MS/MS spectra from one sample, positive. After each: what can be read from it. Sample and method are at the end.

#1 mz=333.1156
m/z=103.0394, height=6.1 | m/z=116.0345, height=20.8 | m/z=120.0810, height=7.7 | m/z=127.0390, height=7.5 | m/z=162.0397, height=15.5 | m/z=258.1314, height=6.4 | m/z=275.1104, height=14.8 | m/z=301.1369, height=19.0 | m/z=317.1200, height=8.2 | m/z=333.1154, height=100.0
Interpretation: By mass alone: 120.0810 C8H10N+, 116.0345 C4H6NO3+, 103.0394 C4H7O3+. It comes off at 1.2 min.

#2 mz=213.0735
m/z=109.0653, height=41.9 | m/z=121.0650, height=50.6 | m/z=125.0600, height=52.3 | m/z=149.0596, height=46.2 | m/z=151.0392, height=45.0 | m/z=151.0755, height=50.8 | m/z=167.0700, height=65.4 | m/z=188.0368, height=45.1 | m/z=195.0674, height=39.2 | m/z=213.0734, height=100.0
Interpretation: Ion formula probably C8H14NaO5+. Another ion of the same compound would help confirm this. It comes off at 1.1 min.

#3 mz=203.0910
m/z=83.0497, height=26.4, annotation=C5H7O+ | m/z=101.0601, height=68.6, annotation=C5H9O2+ | m/z=111.0444, height=92.4, annotation=C6H7O2+ loss of C3H8O3 | m/z=112.0476, height=7.2 | m/z=129.0547, height=62.4, annotation=C6H9O3+ loss of C3H6O2 | m/z=144.0808, height=10.0 | m/z=146.0600, height=64.5 | m/z=147.0651, height=20.5 | m/z=188.0705, height=100.0 | m/z=203.0912, height=55.8, annotation=C9H15O5+ (precursor)
Interpretation: Ion formula probably C9H15O5+. It comes off at 1.1 min.

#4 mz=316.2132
m/z=84.0813, height=10.0, annotation=C5H10N+ | m/z=87.0446, height=53.0, annotation=C4H7O2+ | m/z=159.0650, height=19.0, annotation=C7H11O4+ | m/z=175.0964, height=14.2, annotation=C8H15O4+ | m/z=176.0914, height=21.8, annotation=C7H14NO4+ | m/z=214.1437, height=39.4, annotation=C11H20NO3+ | m/z=216.1228, height=87.9, annotation=C10H18NO4+ | m/z=217.1262, height=13.6 | m/z=275.1098, height=11.5 | m/z=316.2114, height=100.0, annotation=C16H30NO5+ (precursor)
Interpretation: Ion formula probably C16H30NO5+. It comes off at 1.2 min.
Candidates for C16H29NO5 [M+H]+, with the chance of each: COC(=O)CCC(=O)OCCN1C(C)(C)CC(O)CC1(C)C, p=0.18; C=C(CC(=O)OC)OOCCN1C(C)(C)CC(O)CC1(C)C, p=0.07; CC1(C)CC(O)CC(C)(C)N1CCOC(=O)CCCC(=O)O (in silico), p=0.04; not listed, p=0.71

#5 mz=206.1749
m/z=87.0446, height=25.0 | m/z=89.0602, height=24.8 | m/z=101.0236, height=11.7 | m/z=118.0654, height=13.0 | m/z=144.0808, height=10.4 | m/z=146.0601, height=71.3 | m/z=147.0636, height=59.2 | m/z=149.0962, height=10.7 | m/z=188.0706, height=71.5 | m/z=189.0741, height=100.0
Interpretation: Ion formula probably C10H24NO3+. Much of the strong signal is not assigned to this ion. It comes off at 1.0 min.

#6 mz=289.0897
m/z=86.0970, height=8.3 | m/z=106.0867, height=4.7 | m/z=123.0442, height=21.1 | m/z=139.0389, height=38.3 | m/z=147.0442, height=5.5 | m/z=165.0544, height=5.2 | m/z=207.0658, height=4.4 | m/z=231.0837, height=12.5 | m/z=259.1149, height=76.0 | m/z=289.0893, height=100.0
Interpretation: By mass alone: 123.0442 C7H7O2+, 106.0867 C4H12NO2+, 86.0970 C5H12N+. It comes off at 1.3 min.

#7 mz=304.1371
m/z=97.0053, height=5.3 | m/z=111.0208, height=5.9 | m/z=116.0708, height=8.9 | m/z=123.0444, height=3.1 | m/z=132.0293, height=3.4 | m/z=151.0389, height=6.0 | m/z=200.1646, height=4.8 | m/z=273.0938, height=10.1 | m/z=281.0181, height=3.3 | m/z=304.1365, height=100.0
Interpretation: By mass alone: 123.0444 C7H7O2+, 116.0708 C5H10NO2+. It comes off at 1.3 min.

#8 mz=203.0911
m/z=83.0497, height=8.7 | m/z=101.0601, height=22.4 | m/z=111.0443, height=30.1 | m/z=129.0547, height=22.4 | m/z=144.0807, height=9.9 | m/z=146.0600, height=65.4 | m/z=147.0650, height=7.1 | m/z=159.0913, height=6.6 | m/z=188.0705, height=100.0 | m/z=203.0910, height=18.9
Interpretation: Ion formula probably C9H15O5+. Much of the strong signal is not assigned to this ion. It comes off at 1.2 min.

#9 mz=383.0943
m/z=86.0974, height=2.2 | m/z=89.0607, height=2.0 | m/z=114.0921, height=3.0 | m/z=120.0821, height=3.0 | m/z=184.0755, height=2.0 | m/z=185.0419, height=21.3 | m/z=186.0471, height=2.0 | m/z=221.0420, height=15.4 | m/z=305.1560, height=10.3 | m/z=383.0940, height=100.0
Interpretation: Mass differences fit C6H10O5 to 221.0420. By mass alone: 114.0921 C6H12NO+, 89.0607 C4H9O2+, 86.0974 C5H12N+. It comes off at 1.1 min.

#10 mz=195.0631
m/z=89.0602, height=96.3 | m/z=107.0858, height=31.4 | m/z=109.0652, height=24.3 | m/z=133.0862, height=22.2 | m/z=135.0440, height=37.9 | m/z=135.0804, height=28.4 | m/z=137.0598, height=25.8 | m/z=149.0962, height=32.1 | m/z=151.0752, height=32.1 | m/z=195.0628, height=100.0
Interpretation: By mass alone: 109.0652 C7H9O+, 89.0602 C4H9O2+. It comes off at 1.3 min.

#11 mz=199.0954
m/z=95.0496, height=43.0, annotation=C6H7O+ | m/z=109.0650, height=11.2, annotation=C7H9O+ loss of C3H6O3 | m/z=123.0443, height=19.0, annotation=C7H7O2+ loss of C3H8O2 | m/z=135.0805, height=9.2, annotation=C9H11O+ loss of CH2O2 + H2O | m/z=140.0468, height=100.0, annotation=C7H8O3+• | m/z=153.0909, height=12.7, annotation=C9H13O2+ loss of CH2O2 | m/z=154.0860, height=26.3 | m/z=155.0702, height=35.5, annotation=C8H11O3+ loss of C2H4O | m/z=181.0854, height=12.2, annotation=C10H13O3+ loss of H2O | m/z=199.0945, height=13.3, annotation=C10H15O4+ (precursor)
Interpretation: Composition C10H15O4+; not identified further. A better scan would help confirm this. It comes off at 1.1 min.

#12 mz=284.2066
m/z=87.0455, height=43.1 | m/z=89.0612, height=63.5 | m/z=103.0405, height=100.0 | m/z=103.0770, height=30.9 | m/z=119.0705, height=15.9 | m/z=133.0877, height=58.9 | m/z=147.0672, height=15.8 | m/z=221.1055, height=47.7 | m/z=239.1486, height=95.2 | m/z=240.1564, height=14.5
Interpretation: Composition C12H30NO6+; not identified further. A better scan would help confirm this. It comes off at 1.2 min.

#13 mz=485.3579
m/z=84.0820, height=7.3 | m/z=102.0917, height=100.0, annotation=C5H12NO+ | m/z=103.0961, height=5.5 | m/z=123.1173, height=7.7, annotation=C9H15+ | m/z=128.1073, height=7.6, annotation=C7H14NO+ | m/z=184.1698, height=22.2, annotation=C11H22NO+ (*C1CC(C)(C)N(CCO)C(C)(C)C1) | m/z=302.1958, height=14.9, annotation=C15H28NO5+ (*OC(=O)CCC(=O)OC1CC(C)(C)N(CCO)C(C)(C)C1) | m/z=385.2760, height=4.2, annotation=C25H37O3+ | m/z=485.3581, height=80.4, annotation=C26H49N2O6+ (precursor)
Interpretation: [M+H]+ of C26H48N2O6, probably CC1(C)CC(OC(=O)CCC(=O)OC2CC(C)(C)N(CCO)C(C)(C)C2)CC(C)(C)N1CCO. Likely class: Piperidines. It comes off at 1.3 min.
Candidates for C26H48N2O6 [M+H]+, with the chance of each: CC1(C)CC(OC(=O)CCC(=O)OC2CC(C)(C)N(CCO)C(C)(C)C2)CC(C)(C)N1CCO, p=0.72; CCON1C(C)(C)CC(OC(=O)CCC(=O)OC2CC(C)(C)N(OCC)C(C)(C)C2)CC1(C)C, p=0.04; not listed, p=0.24

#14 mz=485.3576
m/z=84.0821, height=8.8 | m/z=86.0977, height=6.4 | m/z=102.0918, height=100.0, annotation=C5H12NO+ | m/z=103.0959, height=3.7 | m/z=123.1183, height=9.0 | m/z=128.1085, height=7.3 | m/z=184.1695, height=40.4, annotation=C11H22NO+ (*C1CC(C)(C)N(CCO)C(C)(C)C1) | m/z=202.1094, height=6.1 | m/z=302.1974, height=17.0, annotation=C15H28NO5+ (*OC(=O)CCC(=O)OC1CC(C)(C)N(CCO)C(C)(C)C1) | m/z=485.3580, height=99.3, annotation=C26H49N2O6+ (precursor)
Interpretation: [M+H]+ of C26H48N2O6, probably CC1(C)CC(OC(=O)CCC(=O)OC2CC(C)(C)N(CCO)C(C)(C)C2)CC(C)(C)N1CCO. Likely class: Piperidines. It comes off at 1.2 min.
Candidates for C26H48N2O6 [M+H]+, with the chance of each: CC1(C)CC(OC(=O)CCC(=O)OC2CC(C)(C)N(CCO)C(C)(C)C2)CC(C)(C)N1CCO, p=0.71; CCON1C(C)(C)CC(OC(=O)CCC(=O)OC2CC(C)(C)N(OCC)C(C)(C)C2)CC1(C)C, p=0.04; not listed, p=0.25

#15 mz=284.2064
m/z=89.0602, height=62.3, annotation=C4H9O2+ | m/z=133.0860, height=54.0 | m/z=134.0893, height=4.3 | m/z=151.0965, height=4.9, annotation=C6H15O4+ | m/z=177.1120, height=9.3 | m/z=195.1224, height=3.8 | m/z=239.1487, height=100.0, annotation=C10H23O6+ loss of C2H7N | m/z=240.1520, height=14.3
Interpretation: [M+NH4]+ of C12H26O6; best candidate, uncertain: 3,6,9,12,15-Pentaoxaheptadecan-1-ol, CCOCCOCCOCCOCCOCCO. Likely class: Organooxygen compounds. It comes off at 1.0 min.
Candidates for C12H26O6 [M+NH4]+, with the chance of each: 3,6,9,12,15-Pentaoxaheptadecan-1-ol, CCOCCOCCOCCOCCOCCO, p=0.55; not listed, p=0.45

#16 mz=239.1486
m/z=89.0602, height=100.0, annotation=C4H9O2+ (*CCOCCO) | m/z=90.0635, height=4.7 | m/z=91.0546, height=7.0, annotation=C7H7+ | m/z=99.0446, height=3.7 | m/z=133.0860, height=44.8 | m/z=151.0965, height=4.2, annotation=C6H15O4+ (*OCCOCCOCCO) | m/z=177.1121, height=4.7 | m/z=195.1229, height=8.8, annotation=C8H19O5+ loss of C2H4O | m/z=216.0541, height=5.8 | m/z=239.1486, height=11.1, annotation=C10H23O6+ (precursor)
Interpretation: [M+H]+ of C10H22O6, probably pentaethylene glycol, OCCOCCOCCOCCOCCO. Likely class: Organooxygen compounds. It comes off at 1.1 min.
Candidates for C10H22O6 [M+H]+, with the chance of each: pentaethylene glycol, OCCOCCOCCOCCOCCO, p=0.83; not listed, p=0.17

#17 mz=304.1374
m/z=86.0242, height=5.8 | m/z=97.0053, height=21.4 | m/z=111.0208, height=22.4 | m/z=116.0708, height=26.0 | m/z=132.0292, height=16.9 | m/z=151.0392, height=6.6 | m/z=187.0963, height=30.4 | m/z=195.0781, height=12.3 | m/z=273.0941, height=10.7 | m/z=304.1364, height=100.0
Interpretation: By mass alone: 116.0708 C5H10NO2+, 86.0242 C3H4NO2+. It comes off at 1.2 min.

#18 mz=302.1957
m/z=81.0704, height=7.2, annotation=C6H9+ | m/z=102.0917, height=100.0, annotation=C5H12NO+ | m/z=103.0949, height=6.2 | m/z=123.0441, height=10.0, annotation=C7H7O2+ | m/z=123.1170, height=28.8, annotation=C9H15+ | m/z=132.0291, height=7.4, annotation=C4H6NO4+ | m/z=137.0598, height=7.5, annotation=C8H9O2+ | m/z=151.0390, height=27.2, annotation=C8H7O3+ | m/z=172.0601, height=7.1, annotation=C7H10NO4+ | m/z=302.1958, height=77.0, annotation=C15H28NO5+ (precursor)
Interpretation: [M+H]+ of C15H27NO5, probably CC1(C)CC(OC(=O)CCC(=O)O)CC(C)(C)N1CCO. It comes off at 1.1 min.
Candidates for C15H27NO5 [M+H]+, with the chance of each: CC1(C)CC(OC(=O)CCC(=O)O)CC(C)(C)N1CCO, p=0.70; not listed, p=0.30

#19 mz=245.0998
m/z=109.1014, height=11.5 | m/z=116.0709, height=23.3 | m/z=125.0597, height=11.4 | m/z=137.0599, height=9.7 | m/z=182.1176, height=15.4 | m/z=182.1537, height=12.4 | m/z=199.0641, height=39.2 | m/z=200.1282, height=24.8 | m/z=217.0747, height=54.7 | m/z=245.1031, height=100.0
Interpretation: By mass alone: 116.0709 C5H10NO2+. It comes off at 1.0 min.

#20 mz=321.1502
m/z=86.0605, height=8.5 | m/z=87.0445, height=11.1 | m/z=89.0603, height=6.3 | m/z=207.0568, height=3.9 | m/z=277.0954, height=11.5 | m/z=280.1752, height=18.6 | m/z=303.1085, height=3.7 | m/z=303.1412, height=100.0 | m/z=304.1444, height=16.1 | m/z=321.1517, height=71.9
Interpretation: Mass differences fit H2O to 303.1412. By mass alone: 89.0603 C4H9O2+, 87.0445 C4H7O2+, 86.0605 C4H8NO+. It comes off at 1.1 min.

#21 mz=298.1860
m/z=87.0445, height=94.1, annotation=C4H7O2+ | m/z=88.0399, height=46.8 | m/z=89.0602, height=100.0, annotation=C4H9O2+ | m/z=103.0394, height=55.1, annotation=C4H7O3+ | m/z=131.0717, height=24.1 | m/z=133.0860, height=89.6 | m/z=207.1225, height=31.3, annotation=C9H19O5+ loss of C3H9NO2 | m/z=239.1484, height=69.8, annotation=C10H23O6+ loss of C2H5NO | m/z=253.1280, height=67.8, annotation=C10H21O7+ loss of C2H7N | m/z=283.1753, height=21.5
Interpretation: Ion formula probably C12H28NO7+. It comes off at 1.2 min.

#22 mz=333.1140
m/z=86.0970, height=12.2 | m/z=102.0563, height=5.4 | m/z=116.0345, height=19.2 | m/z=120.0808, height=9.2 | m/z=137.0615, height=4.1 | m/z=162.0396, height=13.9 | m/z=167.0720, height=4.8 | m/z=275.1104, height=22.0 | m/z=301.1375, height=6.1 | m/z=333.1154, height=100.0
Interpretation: By mass alone: 120.0808 C8H10N+, 116.0345 C4H6NO3+, 86.0970 C5H12N+. It comes off at 1.0 min.

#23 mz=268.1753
m/z=87.0446, height=27.8, annotation=C4H7O2+ | m/z=89.0601, height=41.3, annotation=C4H9O2+ | m/z=101.0601, height=46.3, annotation=C5H9O2+ | m/z=103.0393, height=100.0, annotation=C4H7O3+ | m/z=131.0706, height=26.3, annotation=C6H11O3+ | m/z=133.0862, height=37.9 | m/z=207.1235, height=27.1, annotation=C9H19O5+ loss of C2H7NO | m/z=245.0109, height=55.1 | m/z=247.0491, height=28.3 | m/z=253.1274, height=27.3
Interpretation: Ion formula probably C11H26NO6+. It comes off at 1.3 min.

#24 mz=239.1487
m/z=89.0602, height=100.0, annotation=C4H9O2+ (*CCOCCO) | m/z=90.0636, height=5.1 | m/z=91.0547, height=13.2, annotation=C7H7+ | m/z=103.0394, height=5.9, annotation=C4H7O3+ | m/z=103.0757, height=13.5, annotation=C5H11O2+ | m/z=133.0860, height=44.2 | m/z=146.0810, height=5.7 | m/z=177.1119, height=6.9 | m/z=195.1227, height=13.9, annotation=C8H19O5+ loss of C2H4O | m/z=239.1478, height=14.9, annotation=C10H23O6+ (precursor)
Interpretation: [M+H]+ of C10H22O6, probably pentaethylene glycol, OCCOCCOCCOCCOCCO. It comes off at 1.2 min.
Candidates for C10H22O6 [M+H]+, with the chance of each: pentaethylene glycol, OCCOCCOCCOCCOCCO, p=0.83; not listed, p=0.17

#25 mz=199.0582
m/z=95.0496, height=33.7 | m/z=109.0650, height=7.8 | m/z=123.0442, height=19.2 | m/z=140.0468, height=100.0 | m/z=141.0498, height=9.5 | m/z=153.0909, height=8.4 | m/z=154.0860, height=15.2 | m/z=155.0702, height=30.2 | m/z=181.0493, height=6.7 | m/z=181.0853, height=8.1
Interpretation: Unknown. It comes off at 1.1 min.

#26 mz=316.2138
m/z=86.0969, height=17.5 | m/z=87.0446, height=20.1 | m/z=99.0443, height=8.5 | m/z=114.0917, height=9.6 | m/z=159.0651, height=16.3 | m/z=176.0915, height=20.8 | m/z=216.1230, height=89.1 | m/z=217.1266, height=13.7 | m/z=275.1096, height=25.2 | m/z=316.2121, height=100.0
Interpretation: By mass alone: 114.0917 C6H12NO+, 99.0443 C5H7O2+, 87.0446 C4H7O2+, 86.0969 C5H12N+. It comes off at 1.0 min.

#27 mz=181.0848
m/z=93.0703, height=28.5, annotation=C7H9+ loss of C3H4O3 | m/z=95.0495, height=32.4, annotation=C6H7O+ loss of C4H6O2 | m/z=99.0444, height=33.0, annotation=C5H7O2+ loss of C5H6O | m/z=113.9639, height=100.0 | m/z=123.0443, height=29.6, annotation=C7H7O2+ loss of C3H6O | m/z=123.0806, height=53.5, annotation=C8H11O+ loss of C2H2O2 | m/z=131.9742, height=45.2 | m/z=135.0805, height=29.1, annotation=C9H11O+ loss of CH2O2 | m/z=159.9689, height=31.4 | m/z=181.0872, height=79.4, annotation=C10H13O3+ (precursor)
Interpretation: Ion formula probably C10H13O3+. A better scan would help confirm this. It comes off at 1.3 min.

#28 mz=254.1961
m/z=87.0447, height=24.0, annotation=C4H7O2+ | m/z=89.0602, height=100.0, annotation=C4H9O2+ | m/z=103.0394, height=28.8, annotation=C4H7O3+ | m/z=103.0758, height=31.3, annotation=C5H11O2+ | m/z=131.0718, height=8.5 | m/z=133.0860, height=71.0 | m/z=151.0964, height=12.3, annotation=C6H15O4+ | m/z=209.1383, height=74.1, annotation=C9H21O5+ loss of C2H7N | m/z=239.1485, height=46.9 | m/z=254.2001, height=12.5
Interpretation: Ion formula probably C11H28NO5+. It comes off at 1.2 min.

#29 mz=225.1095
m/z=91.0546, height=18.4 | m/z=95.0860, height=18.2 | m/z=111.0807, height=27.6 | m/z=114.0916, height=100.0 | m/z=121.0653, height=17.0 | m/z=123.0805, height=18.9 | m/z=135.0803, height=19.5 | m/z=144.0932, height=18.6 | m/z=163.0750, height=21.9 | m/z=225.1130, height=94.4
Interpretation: By mass alone: 114.0916 C6H12NO+, 111.0807 C7H11O+, 95.0860 C7H11+. It comes off at 1.2 min.

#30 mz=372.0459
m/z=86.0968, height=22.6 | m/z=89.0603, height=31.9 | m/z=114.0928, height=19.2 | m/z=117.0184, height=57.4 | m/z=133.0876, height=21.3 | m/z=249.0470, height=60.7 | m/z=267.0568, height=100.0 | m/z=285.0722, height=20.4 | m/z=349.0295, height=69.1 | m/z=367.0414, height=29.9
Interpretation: By mass alone: 89.0603 C4H9O2+, 86.0968 C5H12N+. It comes off at 1.1 min.

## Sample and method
Listed for the study as a whole: Homo sapiens, environmental samples
Acquired on: Orbitrap (Q-Exactive)
Study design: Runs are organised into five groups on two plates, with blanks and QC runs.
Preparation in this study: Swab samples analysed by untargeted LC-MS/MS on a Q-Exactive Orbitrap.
Material: swab
